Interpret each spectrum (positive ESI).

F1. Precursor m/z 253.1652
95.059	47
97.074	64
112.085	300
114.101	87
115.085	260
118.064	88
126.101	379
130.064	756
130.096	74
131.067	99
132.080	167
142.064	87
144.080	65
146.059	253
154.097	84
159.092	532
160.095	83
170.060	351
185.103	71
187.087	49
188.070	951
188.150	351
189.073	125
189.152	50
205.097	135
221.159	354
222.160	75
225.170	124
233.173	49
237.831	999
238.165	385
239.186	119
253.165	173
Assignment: Neutral losses: CO to 225.170. Low-mass fragments fit 144.080 C10H10N+, 115.085 C5H11N2O+. Formula: undetermined. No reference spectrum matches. Retention time: 277 s.

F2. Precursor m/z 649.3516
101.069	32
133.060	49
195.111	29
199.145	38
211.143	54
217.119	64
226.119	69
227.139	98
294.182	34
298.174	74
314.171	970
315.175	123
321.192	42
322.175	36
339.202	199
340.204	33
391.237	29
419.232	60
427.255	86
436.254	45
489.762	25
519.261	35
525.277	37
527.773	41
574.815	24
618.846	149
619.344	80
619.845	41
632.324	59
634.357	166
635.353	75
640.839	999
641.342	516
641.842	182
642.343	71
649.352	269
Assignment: Composition C29H50N6NaO9+; not identified further. This ion alone may not settle the call. Some main peaks are unassigned, so the spectrum may be mixed. Retention time: 224 s.

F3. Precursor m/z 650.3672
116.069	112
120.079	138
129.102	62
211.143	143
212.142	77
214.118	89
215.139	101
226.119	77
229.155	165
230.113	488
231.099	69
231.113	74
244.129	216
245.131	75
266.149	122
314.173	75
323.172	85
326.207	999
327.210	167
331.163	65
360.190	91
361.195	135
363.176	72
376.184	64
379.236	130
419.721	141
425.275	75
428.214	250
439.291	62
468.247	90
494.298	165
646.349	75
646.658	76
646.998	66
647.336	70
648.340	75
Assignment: Low-mass fragments fit 116.069 C5H10NO2+. Tentative formulas, best first: C38H52NO8+ 0.13. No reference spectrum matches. Retention time: 321 s.

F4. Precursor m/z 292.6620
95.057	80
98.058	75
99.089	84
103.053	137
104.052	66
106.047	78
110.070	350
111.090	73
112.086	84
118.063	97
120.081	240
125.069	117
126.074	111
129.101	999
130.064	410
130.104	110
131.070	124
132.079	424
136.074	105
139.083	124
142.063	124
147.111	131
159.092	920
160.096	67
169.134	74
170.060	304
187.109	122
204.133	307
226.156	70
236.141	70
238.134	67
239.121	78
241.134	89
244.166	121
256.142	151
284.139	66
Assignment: Formula: undetermined. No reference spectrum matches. Retention time: 209 s.

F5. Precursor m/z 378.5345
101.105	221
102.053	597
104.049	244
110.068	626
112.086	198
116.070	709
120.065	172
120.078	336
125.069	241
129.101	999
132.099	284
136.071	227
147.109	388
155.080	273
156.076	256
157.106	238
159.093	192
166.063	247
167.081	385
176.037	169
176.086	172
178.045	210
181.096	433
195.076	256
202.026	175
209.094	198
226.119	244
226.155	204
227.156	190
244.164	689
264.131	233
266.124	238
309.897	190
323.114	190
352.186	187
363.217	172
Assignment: Low-mass fragments fit 116.070 C5H10NO2+, 104.049 C7H6N+, 102.053 C4H8NO2+, 101.105 C5H13N2+. Formula: undetermined. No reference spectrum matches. Retention time: 205 s.

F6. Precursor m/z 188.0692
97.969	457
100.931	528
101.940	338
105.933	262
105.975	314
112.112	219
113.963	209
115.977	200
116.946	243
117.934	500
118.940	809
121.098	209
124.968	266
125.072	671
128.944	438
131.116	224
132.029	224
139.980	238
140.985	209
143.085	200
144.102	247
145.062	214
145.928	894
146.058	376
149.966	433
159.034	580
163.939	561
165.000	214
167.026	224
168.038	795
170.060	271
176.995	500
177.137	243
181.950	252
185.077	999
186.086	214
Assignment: Composition C11H10NO2+; not identified further. This scan alone may not settle the call. Some main peaks are unassigned, so the spectrum may be mixed. Retention time: 278 s.

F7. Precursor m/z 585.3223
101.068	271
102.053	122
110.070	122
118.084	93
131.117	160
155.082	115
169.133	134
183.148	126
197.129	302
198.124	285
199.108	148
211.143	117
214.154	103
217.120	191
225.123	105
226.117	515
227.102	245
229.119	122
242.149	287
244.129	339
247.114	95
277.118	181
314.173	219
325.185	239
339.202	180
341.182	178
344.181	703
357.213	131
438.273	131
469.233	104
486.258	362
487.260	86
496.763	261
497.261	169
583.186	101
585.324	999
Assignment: Likely formula C26H44N6O9 ([M+H]+, ion C26H45N6O9+). This scan alone may not settle the call. Retention time: 242 s.
Assigned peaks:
  m/z 585.324 C26H45N6O9+ precursor
  m/z 497.261 C23H37N4O8+ (loss of C3H8N2O)
  m/z 469.233 C20H33N6O7+
  m/z 438.273 C19H40N3O8+
  m/z 341.182 C15H25N4O5+
  m/z 339.202 C16H27N4O4+
  m/z 314.173 C19H24NO3+
  m/z 226.117 C10H16N3O3+
  m/z 225.123 C11H17N2O3+
  m/z 214.154 C10H20N3O2+
  m/z 211.143 C11H19N2O2+
  m/z 183.148 C10H19N2O+
  m/z 169.133 C9H17N2O+
  m/z 155.082 C7H11N2O2+
  m/z 131.117 C6H15N2O+
  m/z 118.084 C5H12NO2+
  m/z 110.070 C5H8N3+
  m/z 102.053 C4H8NO2+
Chance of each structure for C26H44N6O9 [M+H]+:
  CC(C)CC(NC(=O)C(CCC(N)=O)NC(=O)C1CCCN1C(=O)C(N)C(C)C)C(=O)NC(CCC(=O)O)C(=O)O: 0.16
  CCC(C)C(NC(=O)C(CCC(N)=O)NC(=O)C1CCCN1C(=O)C(N)C(C)C)C(=O)NC(CCC(=O)O)C(=O)O (in silico): 0.03
  other: 0.81

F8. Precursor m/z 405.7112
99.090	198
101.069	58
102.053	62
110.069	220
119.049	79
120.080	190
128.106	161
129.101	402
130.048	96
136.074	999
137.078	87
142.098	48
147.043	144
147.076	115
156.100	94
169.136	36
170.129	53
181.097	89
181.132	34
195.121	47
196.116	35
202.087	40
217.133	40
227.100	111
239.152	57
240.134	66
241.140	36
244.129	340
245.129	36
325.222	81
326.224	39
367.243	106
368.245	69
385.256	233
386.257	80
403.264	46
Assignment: Low-mass fragments fit 102.053 C4H8NO2+, 101.069 C4H9N2O+, 99.090 C5H11N2+. Formula: undetermined. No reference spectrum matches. Retention time: 217 s.

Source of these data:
Species: Photorhabdus
MS platform: impact
Preparation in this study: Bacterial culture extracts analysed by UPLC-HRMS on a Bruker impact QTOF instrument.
Data set: Xenorhabdus Photorhabdus GoetheUni
